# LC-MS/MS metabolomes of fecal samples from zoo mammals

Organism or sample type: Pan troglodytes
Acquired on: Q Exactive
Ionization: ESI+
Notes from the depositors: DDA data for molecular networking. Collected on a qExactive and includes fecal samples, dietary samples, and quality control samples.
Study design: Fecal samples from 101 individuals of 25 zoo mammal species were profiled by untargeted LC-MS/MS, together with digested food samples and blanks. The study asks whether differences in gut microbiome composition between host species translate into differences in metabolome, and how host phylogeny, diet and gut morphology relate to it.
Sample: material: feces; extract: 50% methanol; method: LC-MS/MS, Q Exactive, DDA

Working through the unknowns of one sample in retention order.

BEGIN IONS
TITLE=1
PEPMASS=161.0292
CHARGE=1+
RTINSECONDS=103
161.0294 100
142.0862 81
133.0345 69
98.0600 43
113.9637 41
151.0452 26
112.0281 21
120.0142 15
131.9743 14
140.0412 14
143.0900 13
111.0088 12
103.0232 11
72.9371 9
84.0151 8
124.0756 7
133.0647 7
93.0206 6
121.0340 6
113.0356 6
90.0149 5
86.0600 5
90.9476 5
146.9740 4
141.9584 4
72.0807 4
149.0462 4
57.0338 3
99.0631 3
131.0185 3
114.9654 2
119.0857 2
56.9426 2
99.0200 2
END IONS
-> Neutral losses: CO to 133.0345.

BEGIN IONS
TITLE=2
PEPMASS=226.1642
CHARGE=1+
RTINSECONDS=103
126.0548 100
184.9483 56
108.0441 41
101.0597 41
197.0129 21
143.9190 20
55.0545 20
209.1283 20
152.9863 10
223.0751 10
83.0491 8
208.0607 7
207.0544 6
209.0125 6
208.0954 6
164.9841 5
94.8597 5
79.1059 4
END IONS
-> By mass alone: 55.0545 C4H7+.

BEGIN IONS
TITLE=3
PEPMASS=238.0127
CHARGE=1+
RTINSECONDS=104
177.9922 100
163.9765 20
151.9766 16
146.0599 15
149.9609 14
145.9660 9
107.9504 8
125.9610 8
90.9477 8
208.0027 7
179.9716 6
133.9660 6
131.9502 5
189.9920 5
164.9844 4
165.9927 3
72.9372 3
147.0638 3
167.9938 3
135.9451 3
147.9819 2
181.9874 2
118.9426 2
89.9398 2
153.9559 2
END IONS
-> Reads as inorganic or metal-containing ion. (p = 0.80)
